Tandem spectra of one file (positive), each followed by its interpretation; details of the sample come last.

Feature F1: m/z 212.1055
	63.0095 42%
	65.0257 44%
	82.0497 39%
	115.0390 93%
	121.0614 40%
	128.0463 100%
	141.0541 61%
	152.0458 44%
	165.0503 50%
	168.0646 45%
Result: Best ion formula, uncertain: C14H14NO+. Another ion of the same compound would help confirm this. Much of the strong signal is not assigned to this ion. Elutes at 81 s.

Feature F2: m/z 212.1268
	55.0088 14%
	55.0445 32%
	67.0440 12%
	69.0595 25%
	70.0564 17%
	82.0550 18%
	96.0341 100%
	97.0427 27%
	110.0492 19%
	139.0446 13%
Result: Best ion formula, uncertain: C11H18NO3+. A better scan would help confirm this. Much of the strong signal is not assigned to this ion. Elutes at 88 s.

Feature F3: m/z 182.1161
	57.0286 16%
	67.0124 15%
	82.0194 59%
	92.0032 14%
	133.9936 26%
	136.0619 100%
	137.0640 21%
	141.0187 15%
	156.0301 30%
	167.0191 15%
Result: Best ion formula, uncertain: C10H16NO2+. A better scan would help confirm this. Much of the strong signal is not assigned to this ion. Elutes at 103 s.

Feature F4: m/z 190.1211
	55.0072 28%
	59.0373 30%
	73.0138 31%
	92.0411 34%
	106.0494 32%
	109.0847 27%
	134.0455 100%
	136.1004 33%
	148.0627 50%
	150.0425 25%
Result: Best ion formula, uncertain: C12H16NO+. A better scan would help confirm this. Much of the strong signal is not assigned to this ion. Elutes at 107 s.

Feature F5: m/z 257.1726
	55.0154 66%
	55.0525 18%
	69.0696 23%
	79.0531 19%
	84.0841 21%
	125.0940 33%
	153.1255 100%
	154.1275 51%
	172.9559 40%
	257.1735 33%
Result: Low-mass fragments fit 69.0696 C5H9+, 55.0525 C4H7+. No confident formula. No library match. Elutes at 132 s.

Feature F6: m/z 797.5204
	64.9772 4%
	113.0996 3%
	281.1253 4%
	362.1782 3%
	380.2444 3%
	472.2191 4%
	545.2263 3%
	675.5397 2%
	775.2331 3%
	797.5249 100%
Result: Best ion formula, uncertain: C38H78NaO15+. Another ion of the same compound would help confirm this. Elutes at 138 s.

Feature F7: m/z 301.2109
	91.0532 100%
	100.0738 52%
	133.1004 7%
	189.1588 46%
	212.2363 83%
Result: Best ion formula, uncertain: C15H29N2O4+. Estimated probability 0.52. Elutes at 163 s.
Annotated peaks: 189.1588 C9H21N2O2+; 133.1004 C10H13+; 100.0738 C5H10NO+; 91.0532 C7H7+

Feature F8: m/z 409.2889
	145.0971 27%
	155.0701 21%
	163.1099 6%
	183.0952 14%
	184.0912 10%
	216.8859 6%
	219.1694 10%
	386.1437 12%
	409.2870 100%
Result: A weak lead: MG 19:1;O, C22H42O5, [M+Na]+. Another ion of the same compound would help confirm this. Estimated probability 0.54. Elutes at 167 s.
Annotated peaks: 409.2870 C22H42NaO5+ (precursor); 219.1694 C13H24NaO+; 155.0701 C8H11O3+

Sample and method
Sample origin: Antarctic bacteria
MS platform: Agilent QTOF
Study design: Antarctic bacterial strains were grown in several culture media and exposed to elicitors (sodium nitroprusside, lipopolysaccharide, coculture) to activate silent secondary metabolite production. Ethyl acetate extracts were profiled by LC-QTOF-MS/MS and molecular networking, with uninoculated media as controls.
Medium: M2
Treatment: untreated control
Dataset: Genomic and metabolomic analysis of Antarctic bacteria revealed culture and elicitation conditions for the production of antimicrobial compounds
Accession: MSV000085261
